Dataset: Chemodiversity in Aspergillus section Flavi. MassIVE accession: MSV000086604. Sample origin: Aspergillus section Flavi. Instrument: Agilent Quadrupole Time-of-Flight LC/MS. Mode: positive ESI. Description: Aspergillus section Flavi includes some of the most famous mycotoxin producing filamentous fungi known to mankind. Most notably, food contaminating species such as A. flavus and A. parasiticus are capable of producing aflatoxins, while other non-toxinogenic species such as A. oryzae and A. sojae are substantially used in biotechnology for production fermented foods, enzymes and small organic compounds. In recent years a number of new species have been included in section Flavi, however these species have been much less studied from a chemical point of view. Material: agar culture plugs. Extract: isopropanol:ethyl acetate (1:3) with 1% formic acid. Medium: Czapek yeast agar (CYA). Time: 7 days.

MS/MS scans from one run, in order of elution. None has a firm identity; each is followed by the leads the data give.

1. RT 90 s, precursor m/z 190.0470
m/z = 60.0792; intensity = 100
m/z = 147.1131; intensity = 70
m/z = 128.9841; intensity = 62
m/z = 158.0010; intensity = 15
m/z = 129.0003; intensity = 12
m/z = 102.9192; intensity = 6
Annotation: Composition C5H13KNO4+; not identified further. Another ion of the same compound would help confirm this. Much of the strong signal is not assigned to this ion.

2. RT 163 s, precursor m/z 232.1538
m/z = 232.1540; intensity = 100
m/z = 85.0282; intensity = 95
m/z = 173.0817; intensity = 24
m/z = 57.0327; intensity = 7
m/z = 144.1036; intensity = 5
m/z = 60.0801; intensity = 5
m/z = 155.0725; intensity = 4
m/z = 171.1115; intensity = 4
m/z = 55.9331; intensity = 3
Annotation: Composition C11H22NO4+; not identified further. Likely class: Fatty Acyls. This scan alone may not settle the call.
Peak assignments: 57.0327 C3H5O+; 60.0801 C3H10N+; 85.0282 C4H5O2+; 232.1540 precursor

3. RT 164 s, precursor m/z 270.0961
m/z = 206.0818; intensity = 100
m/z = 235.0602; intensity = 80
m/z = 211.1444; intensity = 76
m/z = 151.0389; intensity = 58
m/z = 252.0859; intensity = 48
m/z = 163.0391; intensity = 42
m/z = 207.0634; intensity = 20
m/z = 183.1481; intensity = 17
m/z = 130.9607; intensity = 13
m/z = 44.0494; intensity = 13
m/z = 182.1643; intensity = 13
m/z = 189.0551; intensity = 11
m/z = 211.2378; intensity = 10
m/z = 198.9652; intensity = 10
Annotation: Tentative composition C12H16NO6+. This scan alone may not settle the call.

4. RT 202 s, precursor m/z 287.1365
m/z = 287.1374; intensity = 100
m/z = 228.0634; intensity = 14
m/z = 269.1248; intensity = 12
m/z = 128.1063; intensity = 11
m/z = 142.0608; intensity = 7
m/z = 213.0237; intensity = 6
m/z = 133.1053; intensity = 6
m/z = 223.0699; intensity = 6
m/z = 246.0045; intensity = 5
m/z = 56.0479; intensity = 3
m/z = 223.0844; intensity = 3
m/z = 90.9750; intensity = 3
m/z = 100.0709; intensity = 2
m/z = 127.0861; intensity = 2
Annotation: Tentative composition C14H20N2NaO3+.
Peak assignments: 127.0861 C6H11N2O+; 128.1063 C7H14NO+; 228.0634 C11H11NNaO3+ (loss of C3H9N); 269.1248 C14H18N2NaO2+ (loss of H2O); 287.1374 precursor

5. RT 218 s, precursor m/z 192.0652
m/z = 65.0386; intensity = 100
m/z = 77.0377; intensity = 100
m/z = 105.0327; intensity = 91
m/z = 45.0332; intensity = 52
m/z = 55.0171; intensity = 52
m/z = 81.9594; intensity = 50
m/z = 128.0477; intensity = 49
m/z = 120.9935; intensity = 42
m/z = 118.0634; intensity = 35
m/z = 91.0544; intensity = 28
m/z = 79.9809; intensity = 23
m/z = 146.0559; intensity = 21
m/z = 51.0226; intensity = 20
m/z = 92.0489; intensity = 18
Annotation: Ion C10H10NO3+, likely [M+H]+ of C10H9NO3; structure open.
Peak assignments: 45.0332 C2H5O+; 51.0226 C4H3+; 55.0171 C3H3O+; 65.0386 C5H5+; 77.0377 C6H5+; 91.0544 C7H7+; 92.0489 C6H6N+; 105.0327 C7H5O+ (loss of C3H5NO2)

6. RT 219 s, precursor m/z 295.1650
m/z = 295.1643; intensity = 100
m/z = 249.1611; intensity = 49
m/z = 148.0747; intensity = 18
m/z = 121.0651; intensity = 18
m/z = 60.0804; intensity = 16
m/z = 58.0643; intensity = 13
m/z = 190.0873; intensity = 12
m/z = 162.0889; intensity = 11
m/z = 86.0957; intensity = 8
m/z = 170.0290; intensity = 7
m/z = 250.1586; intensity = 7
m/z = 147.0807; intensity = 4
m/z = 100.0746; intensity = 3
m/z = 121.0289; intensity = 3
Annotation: Ion C15H23N2O4+, likely [M+H]+ of C15H22N2O4; structure open. Likely class: Carboxylic acids and derivatives. This scan alone may not settle the call.
Possible structures for C15H22N2O4 [M+H]+ (probability): CC(NC(=O)CCC(N)C(=O)O)C(O)Cc1ccccc1 (in silico) 19%; something else 81%
Peak assignments: 58.0643 C3H8N+; 60.0804 C3H10N+; 86.0957 C5H12N+; 100.0746 C5H10NO+; 121.0289 C7H5O2+; 121.0651 C8H9O+; 147.0807 C10H11O+; 148.0747 C9H10NO+; 295.1643 precursor

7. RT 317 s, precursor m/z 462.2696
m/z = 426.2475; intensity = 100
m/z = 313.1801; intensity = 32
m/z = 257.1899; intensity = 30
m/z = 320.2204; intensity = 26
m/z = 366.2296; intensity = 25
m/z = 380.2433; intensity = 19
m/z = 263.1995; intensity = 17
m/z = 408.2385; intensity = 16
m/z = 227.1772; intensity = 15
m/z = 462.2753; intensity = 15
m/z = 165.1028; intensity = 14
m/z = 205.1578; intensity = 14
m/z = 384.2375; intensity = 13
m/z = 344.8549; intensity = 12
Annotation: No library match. Formula: undetermined. Losses from the precursor: 2 H2O to 426.2475, 3 H2O to 408.2385.

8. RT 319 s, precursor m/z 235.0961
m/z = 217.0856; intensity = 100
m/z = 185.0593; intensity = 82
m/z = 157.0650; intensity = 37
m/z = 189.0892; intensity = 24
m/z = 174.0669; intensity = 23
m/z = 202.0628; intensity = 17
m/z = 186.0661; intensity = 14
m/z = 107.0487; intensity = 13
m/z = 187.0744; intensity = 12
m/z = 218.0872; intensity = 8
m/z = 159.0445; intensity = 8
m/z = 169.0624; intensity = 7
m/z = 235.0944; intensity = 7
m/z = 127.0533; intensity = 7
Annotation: Ion C13H15O4+, likely [M+H]+ of C13H14O4; structure open.
Peak assignments: 107.0487 C7H7O+; 127.0533 C10H7+; 157.0650 C11H9O+ (loss of C2H6O3); 159.0445 C10H7O2+ (loss of C3H8O2); 174.0669 C11H10O2+•; 185.0593 C12H9O2+ (loss of CH6O2); 186.0661 C12H10O2+•; 187.0744 C12H11O2+ (loss of CH4O2); 202.0628 C12H10O3+•; 217.0856 C13H13O3+ (loss of H2O); 235.0944 precursor

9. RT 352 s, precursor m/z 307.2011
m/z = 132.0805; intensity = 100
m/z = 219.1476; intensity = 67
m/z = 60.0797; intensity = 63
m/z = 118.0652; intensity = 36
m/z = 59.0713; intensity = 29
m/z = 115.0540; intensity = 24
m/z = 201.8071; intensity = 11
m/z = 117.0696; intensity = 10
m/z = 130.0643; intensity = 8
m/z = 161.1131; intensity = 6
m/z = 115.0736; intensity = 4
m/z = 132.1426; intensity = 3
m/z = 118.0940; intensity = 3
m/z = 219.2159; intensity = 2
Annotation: Ion C17H27N2O3+, likely [M+H]+ of C17H26N2O3; structure open.
Peak assignments: 60.0797 C3H10N+; 115.0540 C9H7+; 117.0696 C9H9+; 118.0652 C8H8N+; 130.0643 C9H8N+; 132.0805 C9H10N+; 219.1476 C13H19N2O+ (loss of C4H8O2)

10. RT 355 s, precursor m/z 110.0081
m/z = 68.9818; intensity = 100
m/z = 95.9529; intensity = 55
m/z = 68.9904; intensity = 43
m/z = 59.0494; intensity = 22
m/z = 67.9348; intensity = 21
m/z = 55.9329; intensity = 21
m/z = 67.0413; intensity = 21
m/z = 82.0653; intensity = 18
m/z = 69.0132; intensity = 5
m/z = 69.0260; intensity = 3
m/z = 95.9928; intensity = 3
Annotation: Reads as inorganic or metal-containing ion.

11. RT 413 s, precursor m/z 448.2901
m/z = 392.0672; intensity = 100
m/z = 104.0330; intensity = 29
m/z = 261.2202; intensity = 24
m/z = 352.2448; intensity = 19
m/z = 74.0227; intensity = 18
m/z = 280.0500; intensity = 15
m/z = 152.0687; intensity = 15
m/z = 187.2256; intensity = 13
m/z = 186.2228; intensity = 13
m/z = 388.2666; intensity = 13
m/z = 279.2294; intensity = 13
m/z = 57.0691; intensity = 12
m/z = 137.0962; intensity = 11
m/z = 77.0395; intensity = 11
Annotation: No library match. Formula: undetermined. Small ions: 137.0962 C9H13O+, 57.0691 C4H9+.

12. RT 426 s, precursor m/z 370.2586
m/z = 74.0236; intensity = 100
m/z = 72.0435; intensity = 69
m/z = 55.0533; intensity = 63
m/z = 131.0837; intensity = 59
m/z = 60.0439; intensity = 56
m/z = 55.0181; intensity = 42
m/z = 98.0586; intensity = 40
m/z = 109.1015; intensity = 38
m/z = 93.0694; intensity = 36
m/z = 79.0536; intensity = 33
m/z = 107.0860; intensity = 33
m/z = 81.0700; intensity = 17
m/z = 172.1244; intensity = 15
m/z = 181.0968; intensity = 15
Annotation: Tentative composition C20H36NO5+.
Peak assignments: 55.0181 C3H3O+; 55.0533 C4H7+; 60.0439 C2H6NO+; 72.0435 C3H6NO+; 74.0236 C2H4NO2+; 79.0536 C6H7+; 81.0700 C6H9+; 93.0694 C7H9+; 107.0860 C8H11+; 109.1015 C8H13+; 172.1244 C13H16+•

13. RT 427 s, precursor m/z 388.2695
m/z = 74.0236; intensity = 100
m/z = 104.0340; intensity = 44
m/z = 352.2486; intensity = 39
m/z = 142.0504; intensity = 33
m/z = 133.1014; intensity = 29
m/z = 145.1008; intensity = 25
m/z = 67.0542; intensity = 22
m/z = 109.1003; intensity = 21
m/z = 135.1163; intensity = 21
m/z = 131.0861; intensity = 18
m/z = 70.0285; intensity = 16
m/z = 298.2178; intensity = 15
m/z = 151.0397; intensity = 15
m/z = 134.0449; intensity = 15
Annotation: Tentative composition C20H38NO6+. Another ion of the same compound would help confirm this.
Peak assignments: 67.0542 C5H7+; 70.0285 C3H4NO+; 74.0236 C2H4NO2+; 104.0340 C3H6NO3+; 109.1003 C8H13+; 131.0861 C10H11+; 133.1014 C10H13+; 134.0449 C4H8NO4+; 135.1163 C10H15+; 142.0504 C6H8NO3+; 145.1008 C11H13+; 352.2486 C20H34NO4+ (loss of 2 H2O)

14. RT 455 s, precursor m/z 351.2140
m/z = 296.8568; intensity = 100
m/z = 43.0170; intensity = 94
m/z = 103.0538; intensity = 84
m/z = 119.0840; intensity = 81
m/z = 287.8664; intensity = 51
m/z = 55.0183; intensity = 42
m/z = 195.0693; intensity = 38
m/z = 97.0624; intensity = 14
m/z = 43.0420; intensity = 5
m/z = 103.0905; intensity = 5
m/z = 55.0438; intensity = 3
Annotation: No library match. Formula: undetermined. Small ions: 103.0538 C8H7+, 55.0183 C3H3O+, 43.0170 C2H3O+.

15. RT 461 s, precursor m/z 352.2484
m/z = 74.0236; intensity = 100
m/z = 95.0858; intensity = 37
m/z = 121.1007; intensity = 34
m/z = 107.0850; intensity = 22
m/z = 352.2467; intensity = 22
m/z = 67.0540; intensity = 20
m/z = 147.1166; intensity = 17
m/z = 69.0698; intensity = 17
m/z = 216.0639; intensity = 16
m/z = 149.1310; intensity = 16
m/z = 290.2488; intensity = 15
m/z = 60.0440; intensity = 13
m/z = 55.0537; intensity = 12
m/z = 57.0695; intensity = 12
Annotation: Tentative composition C20H34NO4+.
Peak assignments: 55.0537 C4H7+; 57.0695 C4H9+; 60.0440 C2H6NO+; 67.0540 C5H7+; 69.0698 C5H9+; 74.0236 C2H4NO2+; 95.0858 C7H11+; 107.0850 C8H11+; 121.1007 C9H13+; 147.1166 C11H15+; 352.2467 precursor

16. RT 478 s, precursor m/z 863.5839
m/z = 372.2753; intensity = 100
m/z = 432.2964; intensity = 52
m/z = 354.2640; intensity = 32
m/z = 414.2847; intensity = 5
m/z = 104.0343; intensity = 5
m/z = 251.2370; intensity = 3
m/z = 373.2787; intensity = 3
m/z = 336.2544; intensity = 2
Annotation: Tentative composition C44H83N2O14+. Another ion of the same compound would help confirm this.
Peak assignments: 104.0343 C3H6NO3+; 354.2640 C20H36NO4+; 372.2753 C23H36N2O2+•; 414.2847 C22H40NO6+; 432.2964 C25H40N2O4+•

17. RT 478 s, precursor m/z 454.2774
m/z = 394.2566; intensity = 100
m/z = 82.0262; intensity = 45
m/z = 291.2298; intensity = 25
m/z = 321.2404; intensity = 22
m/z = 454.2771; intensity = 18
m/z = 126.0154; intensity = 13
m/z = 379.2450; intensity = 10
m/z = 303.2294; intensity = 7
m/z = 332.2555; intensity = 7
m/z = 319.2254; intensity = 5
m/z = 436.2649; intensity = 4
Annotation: [M+Na]+ of C22H41NO7; a weak lead is Sphingofungin C, CCCCCCC(O)CCCCCCC=CC(OC(C)=O)C(O)C(O)C(N)C(=O)O or something close to it. Likely class: Fatty Acyls.
Possible structures for C22H41NO7 [M+Na]+ (probability): Sphingofungin C, CCCCCCC(O)CCCCCCC=CC(OC(C)=O)C(O)C(O)C(N)C(=O)O 39%; 4-acetyloxy-2-amino-3,5,14-trihydroxyicos-6-enoic acid, CCCCCCC(O)CCCCCCC=CC(O)C(OC(C)=O)C(O)C(N)C(=O)O 6%; something else 55%
Peak assignments: 82.0262 C2H5NNaO+; 126.0154 C3H5NNaO3+; 303.2294 C18H32NaO2+; 319.2254 C20H31O3+; 332.2555 C19H35NNaO2+; 379.2450 C20H36NaO5+ (loss of C2H5NO2); 454.2771 precursor

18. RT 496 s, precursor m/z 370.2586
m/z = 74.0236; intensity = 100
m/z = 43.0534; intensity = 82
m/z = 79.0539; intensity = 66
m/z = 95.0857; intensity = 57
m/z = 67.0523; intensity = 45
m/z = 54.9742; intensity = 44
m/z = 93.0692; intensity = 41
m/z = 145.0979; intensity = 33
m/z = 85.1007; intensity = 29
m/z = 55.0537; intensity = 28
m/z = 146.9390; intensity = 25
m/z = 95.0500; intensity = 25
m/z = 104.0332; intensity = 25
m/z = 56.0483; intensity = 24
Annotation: Tentative composition C20H36NO5+. Possibly formed in the source.
Peak assignments: 43.0534 C3H7+; 55.0537 C4H7+; 74.0236 C2H4NO2+; 79.0539 C6H7+; 85.1007 C6H13+; 93.0692 C7H9+; 95.0857 C7H11+; 104.0332 C3H6NO3+

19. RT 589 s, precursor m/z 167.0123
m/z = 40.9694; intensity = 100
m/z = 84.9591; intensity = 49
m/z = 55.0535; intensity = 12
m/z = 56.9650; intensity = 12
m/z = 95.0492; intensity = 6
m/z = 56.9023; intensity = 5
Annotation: Reads as inorganic or metal-containing ion.

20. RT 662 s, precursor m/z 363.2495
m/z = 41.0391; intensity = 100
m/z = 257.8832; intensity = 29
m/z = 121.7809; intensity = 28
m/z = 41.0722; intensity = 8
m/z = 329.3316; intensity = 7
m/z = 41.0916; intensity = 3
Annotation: Tentative composition C20H36NaO4+.
Possible structures for C20H36O4 [M+Na]+ (probability): Bis(2-ethylhexyl), CCCCC(CC)COC(=O)C=CC(=O)OCC(CC)CCCC 34%; something else 66%
Peak assignments: 41.0391 C3H5+

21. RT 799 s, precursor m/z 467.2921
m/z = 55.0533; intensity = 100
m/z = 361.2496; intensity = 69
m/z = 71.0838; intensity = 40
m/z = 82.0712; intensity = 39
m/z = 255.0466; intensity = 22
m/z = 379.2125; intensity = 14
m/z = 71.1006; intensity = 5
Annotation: Tentatively Ergosterol peroxide, CC(C)C(C)C=CC(C)C1CCC2C1(C)CCC1C23C=CC2(CC(O)CCC12C)OO3 (C28H44O3, [M+K]+). Another ion of the same compound would help confirm this.
Peak assignments: 55.0533 C4H7+; 361.2496 C21H38KO2+

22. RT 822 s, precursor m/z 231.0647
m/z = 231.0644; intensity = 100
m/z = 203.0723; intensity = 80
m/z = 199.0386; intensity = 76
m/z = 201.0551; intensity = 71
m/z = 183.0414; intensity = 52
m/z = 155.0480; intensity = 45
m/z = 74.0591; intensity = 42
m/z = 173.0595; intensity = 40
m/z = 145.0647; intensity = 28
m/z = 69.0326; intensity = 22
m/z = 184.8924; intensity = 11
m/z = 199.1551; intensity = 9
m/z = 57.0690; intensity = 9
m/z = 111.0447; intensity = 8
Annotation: Tentative composition C13H11O4+.

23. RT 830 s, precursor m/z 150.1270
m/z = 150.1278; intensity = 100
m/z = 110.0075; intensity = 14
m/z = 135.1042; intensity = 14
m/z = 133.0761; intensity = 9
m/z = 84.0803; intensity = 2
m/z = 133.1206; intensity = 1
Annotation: Composition C10H16N+; not identified further. This scan alone may not settle the call.

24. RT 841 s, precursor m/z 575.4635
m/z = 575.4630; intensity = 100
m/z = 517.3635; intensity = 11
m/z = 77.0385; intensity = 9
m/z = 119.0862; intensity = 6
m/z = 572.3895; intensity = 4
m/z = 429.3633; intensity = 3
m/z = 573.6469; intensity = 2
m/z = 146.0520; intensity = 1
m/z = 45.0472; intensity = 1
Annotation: Tentative composition C34H64NaO5+. Another ion of the same compound would help confirm this.

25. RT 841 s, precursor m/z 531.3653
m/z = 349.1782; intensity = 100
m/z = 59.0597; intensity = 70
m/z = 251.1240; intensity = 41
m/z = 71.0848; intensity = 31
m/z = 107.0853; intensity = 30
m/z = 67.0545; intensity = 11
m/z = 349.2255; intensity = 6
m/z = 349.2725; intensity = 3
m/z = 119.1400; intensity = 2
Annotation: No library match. Formula: undetermined. Small ions: 107.0853 C8H11+, 71.0848 C5H11+, 67.0545 C5H7+, 59.0597 C2H7N2+.

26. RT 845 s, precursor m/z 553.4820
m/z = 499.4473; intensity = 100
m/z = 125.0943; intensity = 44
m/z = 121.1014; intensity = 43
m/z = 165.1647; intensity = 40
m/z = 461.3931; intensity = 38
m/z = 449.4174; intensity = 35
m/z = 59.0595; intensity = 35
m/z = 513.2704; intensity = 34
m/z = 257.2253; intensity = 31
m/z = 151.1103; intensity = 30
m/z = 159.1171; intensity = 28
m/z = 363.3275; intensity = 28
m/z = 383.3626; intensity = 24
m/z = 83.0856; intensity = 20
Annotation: Tentative composition C34H65O5+.

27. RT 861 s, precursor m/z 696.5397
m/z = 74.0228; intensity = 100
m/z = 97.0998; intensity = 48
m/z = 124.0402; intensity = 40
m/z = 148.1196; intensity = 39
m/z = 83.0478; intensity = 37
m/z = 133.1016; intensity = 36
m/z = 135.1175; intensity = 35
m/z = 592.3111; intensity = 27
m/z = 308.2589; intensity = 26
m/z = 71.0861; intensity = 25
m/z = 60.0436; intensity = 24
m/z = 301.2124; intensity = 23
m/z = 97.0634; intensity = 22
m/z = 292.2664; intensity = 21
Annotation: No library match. Formula: undetermined. Small ions: 74.0228 C2H4NO2+, 60.0436 C2H6NO+.

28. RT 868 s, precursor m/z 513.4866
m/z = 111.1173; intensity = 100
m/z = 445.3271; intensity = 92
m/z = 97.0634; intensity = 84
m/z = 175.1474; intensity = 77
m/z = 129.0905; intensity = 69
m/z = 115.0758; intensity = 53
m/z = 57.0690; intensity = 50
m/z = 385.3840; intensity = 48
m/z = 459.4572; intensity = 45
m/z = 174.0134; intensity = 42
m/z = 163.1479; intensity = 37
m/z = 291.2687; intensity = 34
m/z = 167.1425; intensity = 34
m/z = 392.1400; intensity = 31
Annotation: Composition C32H65O4+; not identified further.

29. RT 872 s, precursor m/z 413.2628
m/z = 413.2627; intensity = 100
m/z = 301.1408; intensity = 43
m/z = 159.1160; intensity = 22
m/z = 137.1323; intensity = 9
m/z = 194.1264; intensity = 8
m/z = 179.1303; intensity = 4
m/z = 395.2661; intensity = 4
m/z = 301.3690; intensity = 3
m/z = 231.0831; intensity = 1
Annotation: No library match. Formula: undetermined. Small ions: 159.1160 C12H15+, 137.1323 C10H17+.

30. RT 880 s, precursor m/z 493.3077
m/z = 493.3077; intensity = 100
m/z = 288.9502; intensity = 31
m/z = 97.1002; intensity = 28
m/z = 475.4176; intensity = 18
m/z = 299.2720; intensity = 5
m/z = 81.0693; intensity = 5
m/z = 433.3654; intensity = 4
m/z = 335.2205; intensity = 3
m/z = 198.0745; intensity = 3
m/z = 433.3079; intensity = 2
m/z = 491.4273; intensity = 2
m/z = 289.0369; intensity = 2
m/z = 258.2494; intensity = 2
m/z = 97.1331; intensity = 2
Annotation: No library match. Formula: undetermined. Small ions: 97.1002 C7H13+, 81.0693 C6H9+.

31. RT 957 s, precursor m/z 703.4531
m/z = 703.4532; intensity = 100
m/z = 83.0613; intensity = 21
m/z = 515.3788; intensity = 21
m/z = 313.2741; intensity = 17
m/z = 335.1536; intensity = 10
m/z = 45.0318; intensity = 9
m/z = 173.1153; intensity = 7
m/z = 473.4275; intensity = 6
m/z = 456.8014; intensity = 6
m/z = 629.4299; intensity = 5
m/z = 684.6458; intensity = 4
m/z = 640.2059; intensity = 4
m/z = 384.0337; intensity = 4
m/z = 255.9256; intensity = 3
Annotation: Tentative composition C42H64NaO7+. Another ion of the same compound would help confirm this.
